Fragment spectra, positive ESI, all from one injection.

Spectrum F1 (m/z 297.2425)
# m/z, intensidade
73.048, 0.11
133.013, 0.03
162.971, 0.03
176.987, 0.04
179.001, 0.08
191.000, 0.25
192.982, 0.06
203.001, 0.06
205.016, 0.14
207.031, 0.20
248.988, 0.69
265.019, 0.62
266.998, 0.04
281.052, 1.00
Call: Likely siloxane background ion. Estimated probability 0.95. Eluted at 21.5 min.

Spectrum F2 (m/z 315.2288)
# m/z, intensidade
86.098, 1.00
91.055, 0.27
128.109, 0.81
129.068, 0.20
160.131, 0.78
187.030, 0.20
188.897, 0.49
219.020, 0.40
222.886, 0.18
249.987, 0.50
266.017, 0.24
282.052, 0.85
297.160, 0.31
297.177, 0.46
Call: Tentative composition C16H31N2O4+. This scan alone may not settle the call. Some main peaks are unassigned, so the spectrum may be mixed. Eluted at 20.5 min.

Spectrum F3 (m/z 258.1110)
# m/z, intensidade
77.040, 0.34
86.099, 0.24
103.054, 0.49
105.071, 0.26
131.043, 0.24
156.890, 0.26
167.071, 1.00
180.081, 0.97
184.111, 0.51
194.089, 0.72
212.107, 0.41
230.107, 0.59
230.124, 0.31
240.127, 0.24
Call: Tentative composition C15H16NO3+. This scan alone may not settle the call. Eluted at 20.7 min.

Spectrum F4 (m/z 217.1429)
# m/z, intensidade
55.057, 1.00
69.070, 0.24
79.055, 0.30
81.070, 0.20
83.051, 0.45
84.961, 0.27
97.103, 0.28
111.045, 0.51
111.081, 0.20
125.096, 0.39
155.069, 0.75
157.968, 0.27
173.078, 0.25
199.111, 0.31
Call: Ion formula C11H21O4+; adduct and structure open. Eluted at 21.0 min.

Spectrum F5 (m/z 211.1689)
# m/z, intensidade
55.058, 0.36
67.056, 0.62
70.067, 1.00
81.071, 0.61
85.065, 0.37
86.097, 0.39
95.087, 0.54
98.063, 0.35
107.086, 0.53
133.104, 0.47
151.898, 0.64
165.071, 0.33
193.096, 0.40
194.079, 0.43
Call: Fragments with one fitting formula: 107.086 C8H11+, 95.087 C7H11+, 81.071 C6H9+. No confident formula. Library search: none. Eluted at 21.6 min.

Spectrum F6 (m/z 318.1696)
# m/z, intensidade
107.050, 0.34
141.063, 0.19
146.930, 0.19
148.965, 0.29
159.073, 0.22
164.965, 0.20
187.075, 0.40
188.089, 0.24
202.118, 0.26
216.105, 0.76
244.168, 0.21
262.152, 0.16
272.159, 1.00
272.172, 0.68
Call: Tentative composition C18H24NO4+. Some main peaks are unassigned, so the spectrum may be mixed. Eluted at 21.2 min.

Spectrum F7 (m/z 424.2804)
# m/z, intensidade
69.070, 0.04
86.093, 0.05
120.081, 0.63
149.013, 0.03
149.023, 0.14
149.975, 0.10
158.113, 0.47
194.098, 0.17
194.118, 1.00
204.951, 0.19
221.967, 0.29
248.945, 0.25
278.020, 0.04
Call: Tentative composition C22H38N3O5+. Class: Carboxylic acids and derivatives. Estimated probability 0.73. Eluted at 21.3 min.
Ranked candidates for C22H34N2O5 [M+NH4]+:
  CCOC(=O)C(Cc1ccccc1)NC(=O)C(CC(C)C)NC(=O)OC(C)(C)C (in silico): 0.10
  not listed: 0.90
Annotated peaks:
  69.070 C5H9+
  120.081 C8H10N+
  149.023 C8H5O3+
  194.098 C14H12N+
  194.118 C11H16NO2+

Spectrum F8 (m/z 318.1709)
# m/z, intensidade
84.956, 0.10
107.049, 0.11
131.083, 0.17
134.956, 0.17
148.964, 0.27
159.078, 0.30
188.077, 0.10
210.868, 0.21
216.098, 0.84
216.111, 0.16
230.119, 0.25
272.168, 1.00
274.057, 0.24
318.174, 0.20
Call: Tentative composition C18H24NO4+. Some main peaks are unassigned, so the spectrum may be mixed. Eluted at 20.8 min.

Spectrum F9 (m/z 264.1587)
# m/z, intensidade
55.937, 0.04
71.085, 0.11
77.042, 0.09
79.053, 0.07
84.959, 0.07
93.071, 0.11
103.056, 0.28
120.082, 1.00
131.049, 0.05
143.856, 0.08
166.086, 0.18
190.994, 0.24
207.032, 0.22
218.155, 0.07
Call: Tentatively Phe-C6:0, CCCCCC(=O)NC(Cc1ccccc1)C(=O)O or a related isomer (C15H21NO3, [M+H]+). This scan alone may not settle the call. Estimated probability 0.67. Eluted at 21.2 min.
Ranked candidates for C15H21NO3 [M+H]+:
  Phe-C6:0, CCCCCC(=O)NC(Cc1ccccc1)C(=O)O: 0.33
  2-(4-methylpentanoylamino)-3-phenylpropanoic acid, CC(C)CCC(=O)NC(Cc1ccccc1)C(=O)O: 0.20
  not listed: 0.47
Annotated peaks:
  71.085 C5H11+
  79.053 C6H7+
  120.082 C8H10N+
  131.049 C9H7O+
  166.086 C9H12NO2+ (loss of C6H10O)
  218.155 C14H20NO+ (loss of CH2O2)

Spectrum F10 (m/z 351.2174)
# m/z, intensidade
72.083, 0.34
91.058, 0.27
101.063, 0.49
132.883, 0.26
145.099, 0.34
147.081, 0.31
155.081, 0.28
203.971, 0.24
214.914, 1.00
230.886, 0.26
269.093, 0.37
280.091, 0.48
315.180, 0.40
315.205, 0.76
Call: Tentative composition C20H31O5+. Some main peaks are unassigned, so the spectrum may be mixed. Eluted at 20.8 min.

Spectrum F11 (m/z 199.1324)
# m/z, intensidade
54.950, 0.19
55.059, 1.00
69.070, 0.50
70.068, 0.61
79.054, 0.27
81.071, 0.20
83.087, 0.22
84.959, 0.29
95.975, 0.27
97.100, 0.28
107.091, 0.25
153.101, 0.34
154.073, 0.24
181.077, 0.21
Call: Fragments with one fitting formula: 97.100 C7H13+, 81.071 C6H9+, 79.054 C6H7+, 69.070 C5H9+. No confident formula. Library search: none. Eluted at 21.0 min.

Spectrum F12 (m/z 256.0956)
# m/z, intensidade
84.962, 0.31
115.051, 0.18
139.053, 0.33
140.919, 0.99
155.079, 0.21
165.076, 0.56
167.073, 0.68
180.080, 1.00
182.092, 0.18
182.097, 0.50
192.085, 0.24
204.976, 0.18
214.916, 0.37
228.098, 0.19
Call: Likely formula C15H13NO3 ([M+H]+, ion C15H14NO3+). Some main peaks are unassigned, so the spectrum may be mixed. Eluted at 20.8 min.

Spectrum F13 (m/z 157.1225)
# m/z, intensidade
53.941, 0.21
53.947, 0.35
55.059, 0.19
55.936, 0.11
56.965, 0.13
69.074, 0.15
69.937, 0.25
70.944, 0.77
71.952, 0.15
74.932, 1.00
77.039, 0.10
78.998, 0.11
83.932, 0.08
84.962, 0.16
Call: Likely formula C9H16O2 ([M+H]+, ion C9H17O2+). Some main peaks are unassigned, so the spectrum may be mixed. Eluted at 20.8 min.

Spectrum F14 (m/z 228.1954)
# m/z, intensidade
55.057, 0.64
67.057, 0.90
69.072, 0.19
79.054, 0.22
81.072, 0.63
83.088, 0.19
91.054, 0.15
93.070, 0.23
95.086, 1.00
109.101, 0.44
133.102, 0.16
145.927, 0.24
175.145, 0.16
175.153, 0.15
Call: Ion formula C13H26NO2+; adduct and structure open. This scan alone may not settle the call. Some main peaks are unassigned, so the spectrum may be mixed. Eluted at 21.4 min.

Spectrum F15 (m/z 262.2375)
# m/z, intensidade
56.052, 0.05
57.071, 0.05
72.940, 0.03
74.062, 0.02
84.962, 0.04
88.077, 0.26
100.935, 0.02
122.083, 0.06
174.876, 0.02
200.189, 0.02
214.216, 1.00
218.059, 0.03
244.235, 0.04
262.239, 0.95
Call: Likely formula C14H31NO3 ([M+H]+, ion C14H32NO3+). This scan alone may not settle the call. Estimated probability 0.76. Eluted at 20.9 min.
Ranked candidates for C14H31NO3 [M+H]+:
  N,N-bis(2-hydroxyethyl)decan-1-amine oxide, CCCCCCCCCC[N+]([O-])(CCO)CCO: 0.31
  not listed: 0.69
Annotated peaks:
  57.071 C4H9+
  88.077 C4H10NO+
  122.083 C4H12NO3+
  214.216 C13H28NO+ (loss of CH4O2)
  262.239 C14H32NO3+ precursor

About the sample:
Source given for the study: vinegar
MS platform: Agilent 5977B,  TripleTOF5600
Sample metadata: material: commercial vinegar
Project: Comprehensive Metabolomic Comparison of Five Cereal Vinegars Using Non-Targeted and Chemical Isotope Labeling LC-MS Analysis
